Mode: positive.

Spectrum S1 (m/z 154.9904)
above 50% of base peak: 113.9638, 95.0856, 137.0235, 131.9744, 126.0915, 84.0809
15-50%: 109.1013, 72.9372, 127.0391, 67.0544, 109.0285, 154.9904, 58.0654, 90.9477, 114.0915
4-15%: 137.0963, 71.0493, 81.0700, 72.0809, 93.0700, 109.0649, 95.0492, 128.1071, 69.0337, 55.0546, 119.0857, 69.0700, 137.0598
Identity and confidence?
Likely iron adduct ion: FeC4H7N2O+. (p = 0.93). Retention time: 3.8 min.

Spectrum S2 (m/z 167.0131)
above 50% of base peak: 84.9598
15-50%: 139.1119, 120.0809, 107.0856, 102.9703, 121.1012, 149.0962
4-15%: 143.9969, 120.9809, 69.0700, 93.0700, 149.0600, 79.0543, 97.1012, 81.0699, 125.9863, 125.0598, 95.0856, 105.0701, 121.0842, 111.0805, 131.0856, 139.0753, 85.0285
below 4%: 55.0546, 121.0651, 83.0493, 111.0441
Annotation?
Likely calcium adduct ion: CaC5H7N2O2+. (p = 0.54). Retention time: 3.8 min.

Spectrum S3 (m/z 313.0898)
above 50% of base peak: 313.0899 [precursor]
15-50%: 159.0653 [C7H11O4+], 155.0316 [C5H8NaO4+], 181.0474 [C7H10NaO4+]
4-15%: 267.1702, 267.1242, 99.0442 [C5H7O2+], 269.1389, 139.0392 [C7H7O3+], 251.1280
below 4%: 121.0761, 81.0701 [C6H9+], 123.1169 [C9H15+], 211.1447, 72.0809, 207.1018, 202.1074, 151.0730 [C7H12NaO2+], 209.1171, 120.0809, 168.1017, 185.0813 [C9H13O4+], 140.1067, 268.1231, 95.0857 [C7H11+], 83.0491 [C5H7O+], 143.0945, 68.0497
What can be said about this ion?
Ion formula probably C12H18NaO8+. This scan alone may not settle the call. (p = 0.82). Retention time: 3.8 min.
Ranked candidates for C12H18O8 [M+Na]+: 2-(2-acetyloxypropanoyloxy)ethyl 2-acetyloxypropanoate, CC(=O)OC(C)C(=O)OCCOC(=O)C(C)OC(C)=O, p=7%; 5-[2-(4-carboxybutanoyloxy)ethoxy]-5-oxopentanoic acid, O=C(O)CCCC(=O)OCCOC(=O)CCCC(=O)O, p=3%; none of these, p=90%

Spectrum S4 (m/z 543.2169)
above 50% of base peak: 543.2160 [precursor], 398.1422 [C16H25NNaO9+]
15-50%: 100.0758 [C5H10NO+], 338.1209 [C14H21NNaO7+]
4-15%: 168.0632 [C6H11NNaO3+], 399.1449, 111.0442 [C6H7O2+], 483.1948 [C20H32N2NaO10+ (C2H4O2 lost)], 128.0707 [C6H10NO2+], 210.0736 [C8H13NNaO4+], 253.0685 [C10H14NaO6+], 72.0809 [C4H10N+]
Identity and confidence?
Ion formula probably C22H36N2NaO12+. This ion alone may not settle the call. (p = 0.72). Retention time: 3.7 min.

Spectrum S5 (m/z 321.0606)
above 50% of base peak: 231.0653 [C13H11O4+ (C2H2O4 lost)]
15-50%: 321.0604 [precursor], 277.0707 [C14H13O6+ (CO2 lost)], 303.0500 [C15H11O7+ (H2O lost)]
4-15%: 143.0943, 257.0703, 193.1387, 204.0782, 203.0704 [C12H11O3+], 233.0809 [C13H13O4+ (C2O4 lost)], 123.1169, 232.0688, 275.0547 [C14H11O6+ (CH2O2 lost)], 229.0497 [C13H9O4+ (C2H4O4 lost)], 205.0858 [C12H13O3+], 303.1594, 175.0754 [C11H11O2+], 202.1075, 177.0547 [C10H9O3+], 257.0442 [C14H9O5+ (CH2O2 + H2O lost)], 81.0700, 285.1484, 275.0814, 163.1119
below 4%: 259.0601, 279.0426, 221.0808, 278.0741
Best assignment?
[M+H]+ of C15H12O8; a weak lead is alternarian acid, COc1cc(O)c(C(=O)O)c(-c2c(C)cc(C(=O)O)oc2=O)c1 or something close to it. (p = 0.54). Retention time: 3.8 min.
Ranked candidates for C15H12O8 [M+H]+: alternarian acid, COc1cc(O)c(C(=O)O)c(-c2c(C)cc(C(=O)O)oc2=O)c1, p=10%; Alternatain B, COc1cc(O)c(C(=O)O)c(-c2cc(=O)oc(C(=O)O)c2C)c1, p=5%; none of these, p=85%

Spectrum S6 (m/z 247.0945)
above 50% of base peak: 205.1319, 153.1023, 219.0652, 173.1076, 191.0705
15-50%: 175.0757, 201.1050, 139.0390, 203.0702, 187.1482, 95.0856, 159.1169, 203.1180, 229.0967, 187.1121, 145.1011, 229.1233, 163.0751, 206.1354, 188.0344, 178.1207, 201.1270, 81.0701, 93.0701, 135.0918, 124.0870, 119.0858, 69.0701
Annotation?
Ion formula C12H16NaO4+; adduct and structure open. This scan alone may not settle the call. Retention time: 3.7 min.

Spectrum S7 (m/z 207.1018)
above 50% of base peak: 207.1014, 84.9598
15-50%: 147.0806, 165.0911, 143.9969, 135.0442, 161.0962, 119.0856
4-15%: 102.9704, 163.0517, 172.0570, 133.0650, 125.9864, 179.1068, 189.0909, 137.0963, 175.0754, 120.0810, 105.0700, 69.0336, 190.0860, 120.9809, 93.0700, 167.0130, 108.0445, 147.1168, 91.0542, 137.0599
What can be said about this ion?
Precursor loses CO to 179.1068, C2H2O to 165.0911, CH2O2 to 161.0962, C2H4O2 to 147.0806. By mass alone: 165.0911 C10H13O2+, 147.1168 C11H15+, 137.0963 C9H13O+, 137.0599 C8H9O2+, 119.0856 C9H11+, 105.0700 C8H9+, 93.0700 C7H9+, 91.0542 C7H7+, 69.0336 C4H5O+. No confident formula. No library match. Retention time: 3.7 min.

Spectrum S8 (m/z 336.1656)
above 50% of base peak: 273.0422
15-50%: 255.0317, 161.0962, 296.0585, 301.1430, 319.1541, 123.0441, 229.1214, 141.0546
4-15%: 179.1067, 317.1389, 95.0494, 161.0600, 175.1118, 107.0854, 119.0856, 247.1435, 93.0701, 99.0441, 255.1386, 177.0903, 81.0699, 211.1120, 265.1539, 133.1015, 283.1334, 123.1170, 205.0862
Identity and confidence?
By mass alone: 141.0546 C7H9O3+, 133.1015 C10H13+, 123.1170 C9H15+, 123.0441 C7H7O2+, 119.0856 C9H11+, 107.0854 C8H11+, 99.0441 C5H7O2+, 95.0494 C6H7O+, 93.0701 C7H9+, 81.0699 C6H9+. No confident formula. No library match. Retention time: 3.8 min.

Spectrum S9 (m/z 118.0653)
above 50% of base peak: 118.0652 [precursor], 91.0543 [C7H7+ (HCN lost)], 72.0809
15-50%: 95.0493
4-15%: 53.0390 [C4H5+ (C4H3N lost)], 72.0445, 59.0733, 58.0654, 55.0547, 57.0702, 60.0447, 105.0449, 100.0757, 76.0394, 100.1122, 69.0336
below 4%: 87.0440, 55.0182, 100.0394, 73.0843
Identity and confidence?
Ion formula probably C8H8N+. Likely class: Benzene and substituted derivatives. (p = 0.75). Retention time: 3.7 min.

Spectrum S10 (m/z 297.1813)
above 50% of base peak: 297.1821 [precursor], 74.0965 [C4H12N+]
15-50%: 100.0758 [C5H10NO+], 155.0638, 279.2320, 166.0863 [C9H12NO2+], 95.0856 [C7H11+], 81.0700 [C6H9+]
4-15%: 237.1603 [C13H21N2O2+ (C2H4O2 lost)], 256.2637, 279.1713 [C15H23N2O3+ (H2O lost)], 99.0806 [C6H11O+], 71.0857 [C5H11+], 121.0761 [C7H9N2+], 109.1013 [C8H13+], 123.1169 [C9H15+], 180.1020 [C10H14NO2+], 67.0544 [C5H7+], 252.1592 [C14H22NO3+ (CH3NO lost)], 107.0856 [C8H11+], 269.1859 [C14H25N2O3+ (CO lost)], 234.1487 [C14H20NO2+ (CH5NO2 lost)], 101.0598 [C5H9O2+], 69.0701 [C5H9+], 121.1013, 261.2214, 82.0653 [C5H8N+], 93.0700 [C7H9+]
Annotation?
Ion formula probably C15H25N2O4+. This ion alone may not settle the call. (p = 0.61). Retention time: 3.7 min.

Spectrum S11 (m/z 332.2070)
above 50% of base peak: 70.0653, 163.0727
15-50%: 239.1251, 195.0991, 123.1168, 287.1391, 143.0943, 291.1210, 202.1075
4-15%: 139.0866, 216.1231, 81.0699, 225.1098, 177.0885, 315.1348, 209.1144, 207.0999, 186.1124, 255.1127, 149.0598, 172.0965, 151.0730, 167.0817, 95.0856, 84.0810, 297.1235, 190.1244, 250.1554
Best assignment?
Ion formula probably C16H30NO6+. This scan alone may not settle the call. Retention time: 3.7 min.

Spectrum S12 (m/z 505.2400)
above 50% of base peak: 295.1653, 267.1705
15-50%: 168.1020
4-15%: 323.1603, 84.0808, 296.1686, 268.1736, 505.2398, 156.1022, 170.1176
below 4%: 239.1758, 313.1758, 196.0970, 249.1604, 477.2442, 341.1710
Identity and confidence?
Ranked ion formulas (unconfirmed): C23H41N2O6S2+, score 0.75. The first would be C23H40N2O6S2 as [M+H]+. Assuming C23H41N2O6S2+: fragment formulas: 295.1653 C15H23N2O4+, 267.1705 C14H23N2O3+, 170.1176 C9H16NO2+, 168.1020 C9H14NO2+, 156.1022 C8H14NO2+, 84.0808 C5H10N+. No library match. Retention time: 3.7 min.

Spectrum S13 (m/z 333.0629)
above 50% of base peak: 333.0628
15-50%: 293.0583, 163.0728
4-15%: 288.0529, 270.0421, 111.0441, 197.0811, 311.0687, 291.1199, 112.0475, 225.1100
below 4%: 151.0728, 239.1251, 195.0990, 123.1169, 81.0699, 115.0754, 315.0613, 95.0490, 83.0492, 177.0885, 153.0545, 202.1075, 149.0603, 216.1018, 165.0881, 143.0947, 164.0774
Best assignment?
By mass alone: 153.0545 C8H9O3+, 123.1169 C9H15+, 115.0754 C6H11O2+, 111.0441 C6H7O2+, 95.0490 C6H7O+, 83.0492 C5H7O+, 81.0699 C6H9+. No confident formula. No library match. Retention time: 3.8 min.

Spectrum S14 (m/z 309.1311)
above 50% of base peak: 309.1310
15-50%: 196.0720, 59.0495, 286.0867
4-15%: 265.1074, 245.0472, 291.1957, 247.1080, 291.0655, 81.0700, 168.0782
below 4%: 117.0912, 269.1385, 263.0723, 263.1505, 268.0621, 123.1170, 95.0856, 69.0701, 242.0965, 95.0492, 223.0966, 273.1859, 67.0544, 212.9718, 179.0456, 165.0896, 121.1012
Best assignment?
Ion formula C14H22NaO6+; adduct and structure open. This ion alone may not settle the call. Retention time: 3.7 min.

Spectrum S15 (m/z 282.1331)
above 50% of base peak: 265.1073 [C14H17O5+ (NH3 lost)]
15-50%: 168.0782 [C9H12O3+•]
4-15%: 139.0391 [C7H7O3+], 258.0921, 69.0700 [C5H9+], 97.1013 [C7H13+], 83.0855 [C6H11+], 165.0660, 263.1275, 81.0700 [C6H9+], 95.0856 [C7H11+], 221.0812 [C12H13O4+ (C2H7NO lost)], 183.0640, 266.1106, 109.1012 [C8H13+], 236.1415, 235.1330, 245.2262, 203.1058, 177.0898, 231.1014, 135.1169 [C10H15+], 123.1169 [C9H15+], 139.0756 [C8H11O2+], 57.0702 [C4H9+], 167.0704 [C9H11O3+], 111.1169 [C8H15+], 133.1012 [C10H13+]
Identity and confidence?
Likely formula C14H16O5 ([M+NH4]+, ion C14H20NO5+). This scan alone may not settle the call. (p = 0.78). Retention time: 3.7 min.
Ranked candidates for C14H16O5 [M+NH4]+: COc1cc(C(C)C2OC(=O)C=C2C)oc(=O)c1C, p=35%; none of these, p=65%

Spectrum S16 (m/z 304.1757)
above 50% of base peak: 113.0598 [C6H9O2+]
15-50%: 274.9988
4-15%: 232.0688, 219.0652, 258.0680, 165.0660, 261.0760, 243.0992, 136.0394, 191.0704 [C11H11O3+], 231.0655
below 4%: 263.0551, 114.0632, 69.0336, 213.0549, 243.0655, 176.1184, 269.0452, 287.1641, 276.0801, 257.9963, 281.0816
Which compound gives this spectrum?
[M+NH4]+ of C14H22O6; best candidate, uncertain: C=C(C)C(=O)OCCOCCOCCOC(=O)C(=C)C. Likely class: Carboxylic acids and derivatives. (p = 0.63). Retention time: 3.6 min.
Ranked candidates for C14H22O6 [M+NH4]+: C=C(C)C(=O)OCCOCCOCCOC(=O)C(=C)C, p=63%; CC=CC(=O)OCCOCCOCCOC(=O)C=CC, p=3%; none of these, p=34%

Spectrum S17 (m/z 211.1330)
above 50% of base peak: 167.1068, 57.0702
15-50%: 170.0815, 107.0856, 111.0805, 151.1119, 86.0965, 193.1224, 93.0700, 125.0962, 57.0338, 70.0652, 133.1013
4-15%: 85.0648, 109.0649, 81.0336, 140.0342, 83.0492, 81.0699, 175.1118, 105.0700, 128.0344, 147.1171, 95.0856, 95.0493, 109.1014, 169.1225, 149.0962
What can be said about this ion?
Precursor loses H2O to 193.1224, C2H4O2 to 151.1119. By mass alone: 169.1225 C10H17O2+, 167.1068 C10H15O2+, 151.1119 C10H15O+, 149.0962 C10H13O+, 147.1171 C11H15+, 133.1013 C10H13+, 125.0962 C8H13O+, 111.0805 C7H11O+, 109.1014 C8H13+, 109.0649 C7H9O+, 107.0856 C8H11+, 105.0700 C8H9+, 95.0856 C7H11+, 95.0493 C6H7O+, 93.0700 C7H9+, 86.0965 C5H12N+, 85.0648 C5H9O+, 83.0492 C5H7O+, 81.0699 C6H9+, 81.0336 C5H5O+, 57.0702 C4H9+, 57.0338 C3H5O+. Commonly read as 86.0965 (leucine or isoleucine immonium), though other structures fit. No confident formula. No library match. Retention time: 3.8 min.

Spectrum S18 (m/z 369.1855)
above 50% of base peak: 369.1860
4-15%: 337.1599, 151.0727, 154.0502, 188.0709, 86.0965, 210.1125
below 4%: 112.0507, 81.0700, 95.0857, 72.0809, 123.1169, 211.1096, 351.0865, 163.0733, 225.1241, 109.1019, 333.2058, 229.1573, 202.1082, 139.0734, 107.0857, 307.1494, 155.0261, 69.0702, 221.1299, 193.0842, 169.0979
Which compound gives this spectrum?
Precursor loses CH4O to 337.1599. By mass alone: 154.0502 C7H8NO3+, 123.1169 C9H15+, 112.0507 C4H6N3O+, 107.0857 C8H11+, 95.0857 C7H11+, 86.0965 C5H12N+, 81.0700 C6H9+, 72.0809 C4H10N+, 69.0702 C5H9+. Commonly read as 86.0965 (leucine or isoleucine immonium), though other structures fit. No confident formula. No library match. Retention time: 3.8 min.

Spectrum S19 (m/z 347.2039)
above 50% of base peak: 163.0728 [C6H7N6+], 239.1253
15-50%: 154.0863 [C8H12NO2+], 177.0888 [C7H9N6+], 123.1169 [C9H15+], 202.1076 [C9H16NO4+]
4-15%: 154.0498 [C7H8NO3+], 81.0700 [C6H9+], 143.0944, 329.2117, 207.0995 [C10H13N3O2+•], 210.1126, 109.1013 [C8H13+], 151.0727, 72.0809 [C4H10N+], 209.1149, 111.0441 [C6H7O2+], 95.0855 [C7H11+], 102.0915 [C5H12NO+], 302.1492, 123.0440 [C7H7O2+], 95.0493 [C6H7O+], 189.1640, 187.1484, 216.1242, 145.1013, 184.1334 [C10H18NO2+], 311.1999
Identity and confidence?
[M+H]+ of C13H26N6O5; a weak lead is COCNc1nc(N(COC)COC)nc(N(COC)COC)n1 or something close to it. This scan alone may not settle the call. (p = 0.51). Retention time: 3.8 min.
Ranked candidates for C13H26N6O5 [M+H]+: COCNc1nc(N(COC)COC)nc(N(COC)COC)n1, p=31%; none of these, p=69%

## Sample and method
Organism: Alternaria
MS platform: Q Exactive
Time: 3 weeks
Method: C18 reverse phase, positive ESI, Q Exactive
Material: fungal culture extract
Extract: ethyl acetate
Study: Chemical and Genetic Fungal Diversity
Keywords: LCMS, ALTERNARIA
